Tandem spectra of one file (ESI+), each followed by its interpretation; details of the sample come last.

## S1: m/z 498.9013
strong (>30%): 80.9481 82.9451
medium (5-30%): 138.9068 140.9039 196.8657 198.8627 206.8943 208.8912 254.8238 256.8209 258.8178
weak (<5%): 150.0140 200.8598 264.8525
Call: Likely inorganic or metal-containing ion. It comes off at 0.2 min.

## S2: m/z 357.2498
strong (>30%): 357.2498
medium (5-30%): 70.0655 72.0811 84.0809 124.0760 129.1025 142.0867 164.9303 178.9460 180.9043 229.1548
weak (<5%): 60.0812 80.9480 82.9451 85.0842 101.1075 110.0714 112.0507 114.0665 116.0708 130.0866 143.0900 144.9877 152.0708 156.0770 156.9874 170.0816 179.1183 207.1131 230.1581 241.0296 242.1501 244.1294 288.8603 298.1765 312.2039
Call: Ion formula probably C17H33N4O4+. This scan alone may not settle the call. It comes off at 0.2 min.
Possible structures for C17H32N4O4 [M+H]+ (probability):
  3% Leu-Lys-Pro, CC(C)CC(N)C(=O)NC(CCCCN)C(=O)N1CCCC1C(=O)O
  3% Pro-Lys-Ile, CCC(C)C(NC(=O)C(CCCCN)NC(=O)C1CCCN1)C(=O)O
  3% Lys-Pro-Ile, CCC(C)C(NC(=O)C1CCCN1C(=O)C(N)CCCCN)C(=O)O
  3% Lys-Ile-Pro, CCC(C)C(NC(=O)C(N)CCCCN)C(=O)N1CCCC1C(=O)O
  88% none of these
Assigned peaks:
  357.2498 = C17H33N4O4+ precursor
  298.1765 = C14H24N3O4+ (C3H9N lost)
  244.1294 = C10H18N3O4+
  242.1501 = C11H20N3O3+
  229.1548 = C11H21N2O3+
  179.1183 = C10H15N2O+
  170.0816 = C8H12NO3+
  156.0770 = C6H10N3O2+
  152.0708 = C8H10NO2+
  142.0867 = C7H12NO2+
  130.0866 = C6H12NO2+
  129.1025 = C6H13N2O+
  124.0760 = C7H10NO+
  116.0708 = C5H10NO2+
  114.0665 = C4H8N3O+
  112.0507 = C4H6N3O+
  110.0714 = C5H8N3+
  101.1075 = C5H13N2+
  84.0809 = C5H10N+
  72.0811 = C4H10N+
  70.0655 = C4H8N+
  60.0812 = C3H10N+

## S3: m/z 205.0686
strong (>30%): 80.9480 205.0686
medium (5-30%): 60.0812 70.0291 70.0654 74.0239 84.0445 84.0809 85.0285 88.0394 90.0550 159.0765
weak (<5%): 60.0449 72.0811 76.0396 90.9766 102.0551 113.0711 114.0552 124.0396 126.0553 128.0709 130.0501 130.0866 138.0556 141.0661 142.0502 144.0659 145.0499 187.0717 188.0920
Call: By mass alone: 159.0765 C6H11N2O3+, 130.0501 C5H8NO3+, 128.0709 C6H10NO2+, 88.0394 C3H6NO2+, 84.0809 C5H10N+, 84.0445 C4H6NO+, 74.0239 C2H4NO2+, 70.0654 C4H8N+, 70.0291 C3H4NO+. Formula: undetermined. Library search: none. It comes off at 0.3 min.

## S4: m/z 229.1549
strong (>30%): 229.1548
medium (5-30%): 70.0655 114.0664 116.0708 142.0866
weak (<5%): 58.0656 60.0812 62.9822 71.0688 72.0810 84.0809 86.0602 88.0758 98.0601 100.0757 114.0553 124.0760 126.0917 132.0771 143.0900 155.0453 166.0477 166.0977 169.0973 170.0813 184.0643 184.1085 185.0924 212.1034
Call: Tentatively Tmap, CC(C(=O)N1CCCC1C(=O)[O-])[N+](C)(C)C (C11H21N2O3, [M]+). It comes off at 0.3 min.
Possible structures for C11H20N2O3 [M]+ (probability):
  66% Tmap, CC(C(=O)N1CCCC1C(=O)[O-])[N+](C)(C)C
  34% none of these
Assigned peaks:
  229.1548 = C11H21N2O3+ precursor
  185.0924 = C8H13N2O3+ (C3H8 lost)
  170.0813 = C8H12NO3+ (C3H9N lost)
  169.0973 = C8H13N2O2+ (C3H8O lost)
  142.0866 = C7H12NO2+ (C4H9NO lost)
  124.0760 = C7H10NO+
  116.0708 = C5H10NO2+
  114.0553 = C5H8NO2+
  88.0758 = C4H10NO+
  86.0602 = C4H8NO+
  84.0809 = C5H10N+
  70.0655 = C4H8N+
  60.0812 = C3H10N+
  58.0656 = C3H8N+

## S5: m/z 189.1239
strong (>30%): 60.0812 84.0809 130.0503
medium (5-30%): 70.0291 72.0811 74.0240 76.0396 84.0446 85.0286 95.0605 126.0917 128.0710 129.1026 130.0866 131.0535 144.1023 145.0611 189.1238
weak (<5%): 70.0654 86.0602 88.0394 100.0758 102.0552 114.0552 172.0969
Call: C8H17N2O3+; most likely C8H16N2O3 as [M+H]+. No structure assigned. It comes off at 0.3 min.
Possible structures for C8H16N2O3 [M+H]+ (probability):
  9% N-alpha-acetyllysine, CC(=O)NC(CCCCN)C(=O)O
  3% CC(C)NC(=O)CCC(N)C(=O)O
  88% none of these
Assigned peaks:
  189.1238 = C8H17N2O3+ precursor
  172.0969 = C8H14NO3+ (NH3 lost)
  145.0611 = C5H9N2O3+ (C3H8 lost)
  144.1023 = C7H14NO2+ (CH3NO lost)
  130.0866 = C6H12NO2+ (C2H5NO lost)
  130.0503 = C5H8NO3+ (C3H9N lost)
  129.1026 = C6H13N2O+ (C2H4O2 lost)
  128.0710 = C6H10NO2+ (C2H7NO lost)
  126.0917 = C7H12NO+ (CH5NO2 lost)
  114.0552 = C5H8NO2+ (C3H9NO lost)
  102.0552 = C4H8NO2+ (C4H9NO lost)
  95.0605 = C5H7N2+ (C3H10O3 lost)
  86.0602 = C4H8NO+
  85.0286 = C4H5O2+
  84.0809 = C5H10N+
  84.0446 = C4H6NO+
  76.0396 = C2H6NO2+
  74.0240 = C2H4NO2+
  72.0811 = C4H10N+
  70.0291 = C3H4NO+
  60.0812 = C3H10N+

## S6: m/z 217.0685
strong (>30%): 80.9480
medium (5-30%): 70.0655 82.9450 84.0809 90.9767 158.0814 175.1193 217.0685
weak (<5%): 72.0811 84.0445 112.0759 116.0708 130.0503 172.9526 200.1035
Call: By mass alone: 70.0655 C4H8N+. Formula: undetermined. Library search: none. It comes off at 0.3 min.

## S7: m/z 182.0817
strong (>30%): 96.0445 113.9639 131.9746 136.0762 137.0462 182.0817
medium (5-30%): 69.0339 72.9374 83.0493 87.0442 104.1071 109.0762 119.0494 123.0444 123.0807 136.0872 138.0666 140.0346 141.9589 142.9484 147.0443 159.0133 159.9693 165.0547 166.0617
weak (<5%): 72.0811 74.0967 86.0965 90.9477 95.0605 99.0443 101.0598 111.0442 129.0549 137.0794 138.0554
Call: Ion formula probably C9H12NO3+. It comes off at 0.3 min.

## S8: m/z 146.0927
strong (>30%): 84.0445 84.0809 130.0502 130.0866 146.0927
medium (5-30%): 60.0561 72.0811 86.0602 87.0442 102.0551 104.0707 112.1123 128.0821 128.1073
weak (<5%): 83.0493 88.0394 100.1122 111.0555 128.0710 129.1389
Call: C5H12N3O2+; most likely C5H11N3O2 as [M+H]+. No structure assigned. It comes off at 0.3 min.

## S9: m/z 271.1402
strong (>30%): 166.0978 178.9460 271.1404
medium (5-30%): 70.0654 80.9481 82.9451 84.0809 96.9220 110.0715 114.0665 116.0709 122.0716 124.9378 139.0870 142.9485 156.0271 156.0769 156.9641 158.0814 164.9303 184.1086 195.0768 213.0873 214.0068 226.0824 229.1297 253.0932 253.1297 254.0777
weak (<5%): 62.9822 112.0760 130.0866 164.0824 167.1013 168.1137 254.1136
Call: Tentatively CC(=O)NC(CCCNc1nc(O)c(C)[nH]1)C(=O)O (C11H18N4O4, [M+H]+). It comes off at 0.3 min.
Possible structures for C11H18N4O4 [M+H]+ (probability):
  56% CC(=O)NC(CCCNc1nc(O)c(C)[nH]1)C(=O)O
  44% none of these
Assigned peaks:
  271.1404 = C11H19N4O4+ precursor
  254.1136 = C11H16N3O4+ (NH3 lost)
  253.1297 = C11H17N4O3+ (H2O lost)
  229.1297 = C9H17N4O3+ (C2H2O lost)
  226.0824 = C9H12N3O4+ (C2H7N lost)
  213.0873 = C9H13N2O4+ (C2H6N2 lost)
  195.0768 = C9H11N2O3+ (C2H8N2O lost)
  184.1086 = C8H14N3O2+ (C3H5NO2 lost)
  168.1137 = C8H14N3O+
  166.0978 = C8H12N3O+
  164.0824 = C8H10N3O+
  158.0814 = C7H12NO3+
  156.0769 = C6H10N3O2+
  139.0870 = C7H11N2O+
  130.0866 = C6H12NO2+
  122.0716 = C6H8N3+
  116.0709 = C5H10NO2+
  114.0665 = C4H8N3O+
  110.0715 = C5H8N3+
  84.0809 = C5H10N+
  70.0654 = C4H8N+

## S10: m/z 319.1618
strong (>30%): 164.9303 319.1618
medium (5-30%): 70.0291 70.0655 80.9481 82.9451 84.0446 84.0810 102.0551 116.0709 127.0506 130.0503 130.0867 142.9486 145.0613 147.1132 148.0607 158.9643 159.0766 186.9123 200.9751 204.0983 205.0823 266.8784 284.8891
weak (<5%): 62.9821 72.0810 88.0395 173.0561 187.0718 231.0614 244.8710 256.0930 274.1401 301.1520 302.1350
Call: C12H23N4O6+; most likely C12H22N4O6 as [M+H]+. No structure assigned. It comes off at 0.3 min.

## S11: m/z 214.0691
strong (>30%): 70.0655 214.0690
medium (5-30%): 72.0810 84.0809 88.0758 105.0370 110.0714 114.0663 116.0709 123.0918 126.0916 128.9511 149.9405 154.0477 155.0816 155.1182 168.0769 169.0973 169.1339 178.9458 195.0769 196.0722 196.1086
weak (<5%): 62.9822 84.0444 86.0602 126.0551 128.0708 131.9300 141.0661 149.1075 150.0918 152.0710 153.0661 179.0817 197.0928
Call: Ion formula probably C7H13NNaO5+. This ion alone may not settle the call. It comes off at 0.3 min.

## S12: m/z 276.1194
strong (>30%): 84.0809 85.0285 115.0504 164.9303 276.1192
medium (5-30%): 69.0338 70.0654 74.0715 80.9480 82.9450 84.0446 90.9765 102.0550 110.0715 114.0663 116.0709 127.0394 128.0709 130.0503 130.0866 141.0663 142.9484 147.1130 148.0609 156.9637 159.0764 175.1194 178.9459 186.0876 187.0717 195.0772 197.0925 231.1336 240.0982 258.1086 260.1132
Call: Ion formula C10H18N3O6+; adduct and structure open. This scan alone may not settle the call. It comes off at 0.3 min.
Assigned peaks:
  276.1192 = C10H18N3O6+ precursor
  258.1086 = C10H16N3O5+ (H2O lost)
  240.0982 = C10H14N3O4+ (2 H2O lost)
  197.0925 = C9H13N2O3+ (CH5NO3 lost)
  195.0772 = C9H11N2O3+ (CH7NO3 lost)
  187.0717 = C7H11N2O4+ (C3H7NO2 lost)
  186.0876 = C7H12N3O3+ (C3H6O3 lost)
  159.0764 = C6H11N2O3+
  148.0609 = C5H10NO4+
  147.1130 = C6H15N2O2+
  141.0663 = C6H9N2O2+
  130.0866 = C6H12NO2+
  130.0503 = C5H8NO3+
  128.0709 = C6H10NO2+
  127.0394 = C6H7O3+
  116.0709 = C5H10NO2+
  115.0504 = C4H7N2O2+
  114.0663 = C4H8N3O+
  110.0715 = C5H8N3+
  102.0550 = C4H8NO2+
  85.0285 = C4H5O2+
  84.0809 = C5H10N+
  84.0446 = C4H6NO+
  70.0654 = C4H8N+
  69.0338 = C4H5O+

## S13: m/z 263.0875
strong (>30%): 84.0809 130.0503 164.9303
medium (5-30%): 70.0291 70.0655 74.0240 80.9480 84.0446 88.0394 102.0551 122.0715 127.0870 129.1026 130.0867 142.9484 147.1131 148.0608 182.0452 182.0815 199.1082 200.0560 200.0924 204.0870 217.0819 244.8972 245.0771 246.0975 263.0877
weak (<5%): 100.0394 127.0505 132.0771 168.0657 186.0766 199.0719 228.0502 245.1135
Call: Ion formula C9H15N2O7+; adduct and structure open. It comes off at 0.3 min.
Assigned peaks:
  263.0877 = C9H15N2O7+ precursor
  245.0771 = C9H13N2O6+ (H2O lost)
  228.0502 = C9H10NO6+ (H2O + NH3 lost)
  217.0819 = C8H13N2O5+ (CH2O2 lost)
  204.0870 = C8H14NO5+ (CHNO2 lost)
  200.0560 = C8H10NO5+ (CH5NO2 lost)
  199.0719 = C8H11N2O4+ (CH2O2 + H2O lost)
  186.0766 = C8H12NO4+ (CH3NO3 lost)
  182.0452 = C8H8NO4+ (CH7NO3 lost)
  168.0657 = C8H10NO3+ (CH5NO4 lost)
  148.0608 = C5H10NO4+
  147.1131 = C6H15N2O2+
  130.0867 = C6H12NO2+
  130.0503 = C5H8NO3+
  129.1026 = C6H13N2O+
  127.0870 = C6H11N2O+
  102.0551 = C4H8NO2+
  88.0394 = C3H6NO2+
  84.0809 = C5H10N+
  84.0446 = C4H6NO+
  74.0240 = C2H4NO2+
  70.0655 = C4H8N+
  70.0291 = C3H4NO+

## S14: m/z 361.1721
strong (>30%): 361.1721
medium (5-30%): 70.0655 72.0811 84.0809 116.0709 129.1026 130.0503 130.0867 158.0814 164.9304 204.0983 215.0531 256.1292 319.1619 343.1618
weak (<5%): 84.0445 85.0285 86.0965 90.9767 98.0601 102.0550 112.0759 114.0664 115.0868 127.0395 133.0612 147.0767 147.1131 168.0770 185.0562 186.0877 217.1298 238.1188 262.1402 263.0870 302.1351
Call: Ion formula probably C14H25N4O7+. It comes off at 0.3 min.
Possible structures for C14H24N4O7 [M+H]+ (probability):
  18% CC(=O)NC(CCCN=C1NC(=O)C(CC(O)C(O)CO)N1)C(=O)O (in silico)
  82% none of these
Assigned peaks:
  361.1721 = C14H25N4O7+ precursor
  343.1618 = C14H23N4O6+ (H2O lost)
  319.1619 = C12H23N4O6+ (C2H2O lost)
  302.1351 = C12H20N3O6+ (C2H5NO lost)
  263.0870 = C9H15N2O7+ (C5H10N2 lost)
  262.1402 = C10H20N3O5+ (C4H5NO2 lost)
  256.1292 = C11H18N3O4+
  238.1188 = C11H16N3O3+
  217.1298 = C8H17N4O3+
  204.0983 = C7H14N3O4+
  186.0877 = C7H12N3O3+
  185.0562 = C7H9N2O4+
  168.0770 = C7H10N3O2+
  158.0814 = C7H12NO3+
  147.1131 = C6H15N2O2+
  147.0767 = C5H11N2O3+
  133.0612 = C4H9N2O3+
  130.0867 = C6H12NO2+
  130.0503 = C5H8NO3+
  129.1026 = C6H13N2O+
  127.0395 = C6H7O3+
  116.0709 = C5H10NO2+
  115.0868 = C5H11N2O+
  114.0664 = C4H8N3O+
  112.0759 = C6H10NO+
  102.0550 = C4H8NO2+
  98.0601 = C5H8NO+
  86.0965 = C5H12N+
  85.0285 = C4H5O2+
  84.0809 = C5H10N+
  84.0445 = C4H6NO+
  72.0811 = C4H10N+
  70.0655 = C4H8N+

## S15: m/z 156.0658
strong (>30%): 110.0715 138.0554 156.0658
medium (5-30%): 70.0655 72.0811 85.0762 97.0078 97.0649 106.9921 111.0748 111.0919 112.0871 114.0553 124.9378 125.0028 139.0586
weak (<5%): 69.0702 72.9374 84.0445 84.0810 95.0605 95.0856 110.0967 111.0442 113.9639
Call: Ion formula probably C7H10NO3+. This ion alone may not settle the call. It comes off at 0.3 min.

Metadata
Organism: Mus musculus
Instrument: Q Exactive
Sample metadata: material: feces
Study: Mono-Colonized GF Reporter Mice
Repository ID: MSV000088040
